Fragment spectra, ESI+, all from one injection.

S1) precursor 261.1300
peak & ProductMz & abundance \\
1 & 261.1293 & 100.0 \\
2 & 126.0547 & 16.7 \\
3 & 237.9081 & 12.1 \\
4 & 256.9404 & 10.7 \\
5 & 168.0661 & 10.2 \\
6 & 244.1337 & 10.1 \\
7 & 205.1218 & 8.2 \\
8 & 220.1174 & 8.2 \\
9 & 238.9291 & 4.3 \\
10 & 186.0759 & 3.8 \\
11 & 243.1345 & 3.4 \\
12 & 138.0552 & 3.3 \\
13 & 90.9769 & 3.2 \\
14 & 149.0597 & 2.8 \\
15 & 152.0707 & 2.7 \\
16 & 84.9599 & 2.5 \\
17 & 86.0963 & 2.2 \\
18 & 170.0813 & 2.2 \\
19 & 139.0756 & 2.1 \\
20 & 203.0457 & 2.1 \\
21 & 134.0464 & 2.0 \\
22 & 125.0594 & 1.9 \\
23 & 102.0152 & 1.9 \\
No confident match or formula. RT 2.0 min.

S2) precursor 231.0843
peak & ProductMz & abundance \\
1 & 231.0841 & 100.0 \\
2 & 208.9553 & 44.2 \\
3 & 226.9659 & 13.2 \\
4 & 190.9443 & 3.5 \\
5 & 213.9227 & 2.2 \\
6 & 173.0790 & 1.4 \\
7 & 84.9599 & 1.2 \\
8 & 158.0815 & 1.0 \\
Reads as calcium adduct ion (CaC8H19N2OS+). RT 1.8 min.

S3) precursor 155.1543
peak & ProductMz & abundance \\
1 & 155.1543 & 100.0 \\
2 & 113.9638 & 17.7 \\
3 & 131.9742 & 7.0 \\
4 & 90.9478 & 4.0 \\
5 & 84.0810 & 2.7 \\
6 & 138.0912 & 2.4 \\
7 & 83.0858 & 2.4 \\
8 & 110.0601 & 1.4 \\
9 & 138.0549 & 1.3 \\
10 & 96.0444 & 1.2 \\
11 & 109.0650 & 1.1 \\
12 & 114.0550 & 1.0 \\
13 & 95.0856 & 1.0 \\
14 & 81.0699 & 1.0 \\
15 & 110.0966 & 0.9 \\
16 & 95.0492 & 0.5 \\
Fragments with one fitting formula: 110.0966 C7H12N+, 95.0856 C7H11+, 84.0810 C5H10N+, 83.0858 C6H11+, 81.0699 C6H9+. RT 2.1 min.

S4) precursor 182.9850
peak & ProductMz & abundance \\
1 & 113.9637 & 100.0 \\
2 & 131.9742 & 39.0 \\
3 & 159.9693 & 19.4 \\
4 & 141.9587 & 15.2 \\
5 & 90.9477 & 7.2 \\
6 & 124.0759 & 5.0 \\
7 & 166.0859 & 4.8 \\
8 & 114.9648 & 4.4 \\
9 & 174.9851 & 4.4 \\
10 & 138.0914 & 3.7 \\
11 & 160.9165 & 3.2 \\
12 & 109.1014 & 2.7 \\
Likely inorganic or metal-containing ion. RT 2.2 min.

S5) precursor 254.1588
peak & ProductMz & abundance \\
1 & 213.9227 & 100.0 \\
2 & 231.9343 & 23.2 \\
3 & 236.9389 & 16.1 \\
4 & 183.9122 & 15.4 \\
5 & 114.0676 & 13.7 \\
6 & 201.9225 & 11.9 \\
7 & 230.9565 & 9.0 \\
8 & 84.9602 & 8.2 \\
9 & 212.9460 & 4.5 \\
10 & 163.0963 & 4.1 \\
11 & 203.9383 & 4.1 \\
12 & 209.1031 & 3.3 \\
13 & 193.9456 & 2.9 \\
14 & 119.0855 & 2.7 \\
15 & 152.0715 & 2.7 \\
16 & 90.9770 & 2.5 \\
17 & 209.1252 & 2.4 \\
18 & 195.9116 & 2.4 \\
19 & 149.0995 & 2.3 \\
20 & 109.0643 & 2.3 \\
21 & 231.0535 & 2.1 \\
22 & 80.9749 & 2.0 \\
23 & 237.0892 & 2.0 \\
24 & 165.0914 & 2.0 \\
Likely inorganic or metal-containing ion. RT 1.8 min.

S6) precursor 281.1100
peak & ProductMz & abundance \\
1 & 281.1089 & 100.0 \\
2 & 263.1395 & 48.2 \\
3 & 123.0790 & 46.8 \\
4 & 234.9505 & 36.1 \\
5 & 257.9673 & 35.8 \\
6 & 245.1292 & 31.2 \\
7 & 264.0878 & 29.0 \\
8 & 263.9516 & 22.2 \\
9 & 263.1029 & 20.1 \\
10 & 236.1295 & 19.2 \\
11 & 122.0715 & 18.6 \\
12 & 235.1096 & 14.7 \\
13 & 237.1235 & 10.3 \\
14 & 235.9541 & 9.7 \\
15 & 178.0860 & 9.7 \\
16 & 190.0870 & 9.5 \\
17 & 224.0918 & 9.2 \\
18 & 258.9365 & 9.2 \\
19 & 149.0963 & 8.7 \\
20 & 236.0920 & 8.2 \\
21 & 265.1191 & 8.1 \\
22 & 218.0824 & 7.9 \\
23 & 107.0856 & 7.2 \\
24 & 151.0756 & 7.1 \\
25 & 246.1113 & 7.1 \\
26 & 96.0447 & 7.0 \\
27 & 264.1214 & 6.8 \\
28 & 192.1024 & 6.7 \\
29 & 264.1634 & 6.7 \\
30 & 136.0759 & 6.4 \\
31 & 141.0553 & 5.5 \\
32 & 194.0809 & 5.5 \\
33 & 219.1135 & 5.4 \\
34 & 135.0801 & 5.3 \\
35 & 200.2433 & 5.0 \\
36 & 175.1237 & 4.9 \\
Fragments with one fitting formula: 141.0553 C7H9O3+, 96.0447 C5H6NO+. RT 2.0 min.

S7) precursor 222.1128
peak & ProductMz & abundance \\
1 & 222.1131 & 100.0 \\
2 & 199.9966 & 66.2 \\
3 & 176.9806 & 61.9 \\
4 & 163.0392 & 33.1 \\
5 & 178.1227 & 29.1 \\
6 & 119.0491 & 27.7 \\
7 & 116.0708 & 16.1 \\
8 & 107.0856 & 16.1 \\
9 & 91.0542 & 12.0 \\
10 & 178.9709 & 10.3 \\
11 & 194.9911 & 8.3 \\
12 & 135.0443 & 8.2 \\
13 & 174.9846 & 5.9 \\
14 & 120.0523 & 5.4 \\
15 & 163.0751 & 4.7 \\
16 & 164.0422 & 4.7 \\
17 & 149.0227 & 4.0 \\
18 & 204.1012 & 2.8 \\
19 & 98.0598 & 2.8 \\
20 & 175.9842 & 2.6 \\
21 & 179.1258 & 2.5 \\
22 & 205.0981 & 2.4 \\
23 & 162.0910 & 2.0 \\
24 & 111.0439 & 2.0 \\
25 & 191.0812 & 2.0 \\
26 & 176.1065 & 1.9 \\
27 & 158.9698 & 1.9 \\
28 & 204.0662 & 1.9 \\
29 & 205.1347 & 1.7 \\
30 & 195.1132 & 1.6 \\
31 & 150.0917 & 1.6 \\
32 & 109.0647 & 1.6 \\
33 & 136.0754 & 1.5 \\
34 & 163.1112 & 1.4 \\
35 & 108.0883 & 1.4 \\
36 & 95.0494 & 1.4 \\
Precursor loses CO2 to 178.1227, C3H9N to 163.0392. Ion formula C12H16NO3+; adduct and structure open. A better scan would help confirm this. RT 2.1 min.

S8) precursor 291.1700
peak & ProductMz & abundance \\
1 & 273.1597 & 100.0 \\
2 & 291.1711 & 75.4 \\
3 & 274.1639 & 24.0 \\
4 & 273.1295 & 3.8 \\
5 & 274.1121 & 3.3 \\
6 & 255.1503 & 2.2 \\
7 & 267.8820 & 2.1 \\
Precursor loses H2O to 273.1597. Best ion formula, uncertain: C16H23N2O3+. Another ion of the same compound would help confirm this. RT 2.0 min.

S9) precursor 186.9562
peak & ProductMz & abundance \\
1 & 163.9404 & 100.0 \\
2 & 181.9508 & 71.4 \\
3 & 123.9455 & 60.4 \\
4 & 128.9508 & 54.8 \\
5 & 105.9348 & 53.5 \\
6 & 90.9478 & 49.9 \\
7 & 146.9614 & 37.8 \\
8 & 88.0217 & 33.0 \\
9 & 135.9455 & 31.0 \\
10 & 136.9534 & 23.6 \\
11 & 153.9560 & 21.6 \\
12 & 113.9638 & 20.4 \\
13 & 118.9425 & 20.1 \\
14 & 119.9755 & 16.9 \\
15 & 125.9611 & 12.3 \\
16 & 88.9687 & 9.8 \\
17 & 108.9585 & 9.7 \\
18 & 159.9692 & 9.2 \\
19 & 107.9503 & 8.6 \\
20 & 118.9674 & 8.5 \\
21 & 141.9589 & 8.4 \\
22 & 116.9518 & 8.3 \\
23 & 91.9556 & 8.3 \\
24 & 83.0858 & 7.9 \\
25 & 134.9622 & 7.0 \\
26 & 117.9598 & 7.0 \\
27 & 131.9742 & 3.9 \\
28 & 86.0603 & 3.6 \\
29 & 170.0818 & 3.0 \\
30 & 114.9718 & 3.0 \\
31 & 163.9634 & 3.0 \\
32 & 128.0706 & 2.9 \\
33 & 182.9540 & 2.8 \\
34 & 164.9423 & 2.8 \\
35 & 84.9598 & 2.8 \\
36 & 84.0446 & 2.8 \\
Likely inorganic or metal-containing ion. RT 1.8 min.

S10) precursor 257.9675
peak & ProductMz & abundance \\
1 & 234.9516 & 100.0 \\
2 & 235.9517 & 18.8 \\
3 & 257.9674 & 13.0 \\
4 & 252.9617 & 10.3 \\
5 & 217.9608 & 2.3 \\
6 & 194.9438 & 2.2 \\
Likely inorganic or metal-containing ion. RT 2.0 min.

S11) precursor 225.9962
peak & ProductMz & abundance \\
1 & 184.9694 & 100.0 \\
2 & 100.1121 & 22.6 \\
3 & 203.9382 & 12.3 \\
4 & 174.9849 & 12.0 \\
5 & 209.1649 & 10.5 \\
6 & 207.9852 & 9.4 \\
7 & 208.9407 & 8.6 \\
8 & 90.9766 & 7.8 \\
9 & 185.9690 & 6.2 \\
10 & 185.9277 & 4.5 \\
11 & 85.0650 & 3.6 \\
Likely inorganic or metal-containing ion. RT 2.0 min.

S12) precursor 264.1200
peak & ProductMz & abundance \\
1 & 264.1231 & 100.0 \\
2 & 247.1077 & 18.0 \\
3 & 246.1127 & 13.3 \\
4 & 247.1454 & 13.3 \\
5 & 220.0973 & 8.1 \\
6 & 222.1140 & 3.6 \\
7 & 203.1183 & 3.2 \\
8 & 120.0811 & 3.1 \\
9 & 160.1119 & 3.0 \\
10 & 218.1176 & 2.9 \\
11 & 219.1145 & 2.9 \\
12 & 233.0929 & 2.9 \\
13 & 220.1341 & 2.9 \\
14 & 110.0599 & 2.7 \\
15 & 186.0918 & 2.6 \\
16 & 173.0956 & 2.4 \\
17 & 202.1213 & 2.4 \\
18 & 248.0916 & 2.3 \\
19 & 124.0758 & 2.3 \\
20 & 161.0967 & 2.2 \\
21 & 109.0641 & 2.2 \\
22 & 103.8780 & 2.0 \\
Ion C14H18NO4+, likely [M+H]+ of C14H17NO4; structure open. RT 2.0 min.

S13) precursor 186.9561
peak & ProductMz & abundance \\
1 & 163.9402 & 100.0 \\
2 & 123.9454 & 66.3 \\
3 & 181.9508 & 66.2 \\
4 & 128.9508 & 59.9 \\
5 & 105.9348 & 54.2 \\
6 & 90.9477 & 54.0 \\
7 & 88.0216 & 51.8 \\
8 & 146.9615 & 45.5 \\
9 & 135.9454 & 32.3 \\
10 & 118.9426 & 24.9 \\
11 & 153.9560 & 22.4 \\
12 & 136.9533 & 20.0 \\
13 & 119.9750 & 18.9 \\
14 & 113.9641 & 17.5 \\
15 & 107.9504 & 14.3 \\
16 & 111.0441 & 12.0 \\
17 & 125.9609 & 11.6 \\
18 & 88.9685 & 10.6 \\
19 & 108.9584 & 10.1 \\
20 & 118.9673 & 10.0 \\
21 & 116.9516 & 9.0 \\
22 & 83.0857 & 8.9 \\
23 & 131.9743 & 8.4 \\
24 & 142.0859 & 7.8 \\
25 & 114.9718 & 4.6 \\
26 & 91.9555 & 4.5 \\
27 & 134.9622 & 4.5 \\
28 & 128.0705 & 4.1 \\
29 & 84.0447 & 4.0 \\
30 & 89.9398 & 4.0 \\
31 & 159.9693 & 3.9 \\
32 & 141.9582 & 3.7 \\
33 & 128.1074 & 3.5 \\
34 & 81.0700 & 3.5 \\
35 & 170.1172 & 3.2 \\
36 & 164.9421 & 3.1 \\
Likely inorganic or metal-containing ion. RT 2.1 min.

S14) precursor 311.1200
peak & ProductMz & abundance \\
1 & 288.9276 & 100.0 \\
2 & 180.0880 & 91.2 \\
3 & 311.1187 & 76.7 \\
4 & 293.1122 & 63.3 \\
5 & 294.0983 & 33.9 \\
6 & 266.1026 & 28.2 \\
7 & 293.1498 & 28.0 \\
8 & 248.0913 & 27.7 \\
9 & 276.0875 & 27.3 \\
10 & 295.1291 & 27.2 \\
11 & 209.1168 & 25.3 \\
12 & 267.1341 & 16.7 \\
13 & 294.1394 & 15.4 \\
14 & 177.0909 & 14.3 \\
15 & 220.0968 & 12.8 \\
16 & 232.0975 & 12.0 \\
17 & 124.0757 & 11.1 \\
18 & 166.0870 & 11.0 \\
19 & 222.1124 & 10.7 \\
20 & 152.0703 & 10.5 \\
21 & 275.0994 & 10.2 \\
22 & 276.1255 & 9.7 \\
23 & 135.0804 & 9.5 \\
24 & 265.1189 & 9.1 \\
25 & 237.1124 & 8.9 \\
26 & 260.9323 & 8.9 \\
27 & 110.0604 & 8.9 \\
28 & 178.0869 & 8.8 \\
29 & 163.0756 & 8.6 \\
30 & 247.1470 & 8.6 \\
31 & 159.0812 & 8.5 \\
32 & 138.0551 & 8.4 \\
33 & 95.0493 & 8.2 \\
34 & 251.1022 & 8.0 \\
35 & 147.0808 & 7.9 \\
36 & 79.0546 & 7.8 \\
Precursor loses 2 H2O to 275.0994. Fragments with one fitting formula: 110.0604 C6H8NO+, 79.0546 C6H7+. RT 2.0 min.

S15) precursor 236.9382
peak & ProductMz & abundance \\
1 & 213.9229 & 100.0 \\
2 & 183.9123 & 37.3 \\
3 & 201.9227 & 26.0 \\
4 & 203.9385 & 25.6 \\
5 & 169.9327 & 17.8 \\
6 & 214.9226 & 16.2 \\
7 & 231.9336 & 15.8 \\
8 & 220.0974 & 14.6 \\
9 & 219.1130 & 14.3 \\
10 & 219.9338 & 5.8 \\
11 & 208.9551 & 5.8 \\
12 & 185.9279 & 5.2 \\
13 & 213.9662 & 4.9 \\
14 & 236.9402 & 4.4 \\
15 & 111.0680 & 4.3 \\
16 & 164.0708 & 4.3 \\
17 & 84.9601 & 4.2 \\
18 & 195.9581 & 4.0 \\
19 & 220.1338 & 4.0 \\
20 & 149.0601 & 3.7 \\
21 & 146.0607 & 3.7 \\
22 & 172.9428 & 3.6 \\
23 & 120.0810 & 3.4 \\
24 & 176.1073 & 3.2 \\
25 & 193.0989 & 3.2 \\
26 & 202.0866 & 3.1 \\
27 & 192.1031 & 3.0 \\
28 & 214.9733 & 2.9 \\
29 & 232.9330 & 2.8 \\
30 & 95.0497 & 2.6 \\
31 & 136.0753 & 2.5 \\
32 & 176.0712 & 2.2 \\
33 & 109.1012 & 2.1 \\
Likely inorganic or metal-containing ion. RT 1.8 min.

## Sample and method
Source given for the study: environmental samples
Instrument: Q Exactive
Preparation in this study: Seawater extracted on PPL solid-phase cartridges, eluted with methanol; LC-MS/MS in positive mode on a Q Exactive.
Material: seawater dissolved organic matter
Extract: PPL solid-phase extraction
Method: positive mode
Data set: Marine DOM Hawaii K-Bay Survey
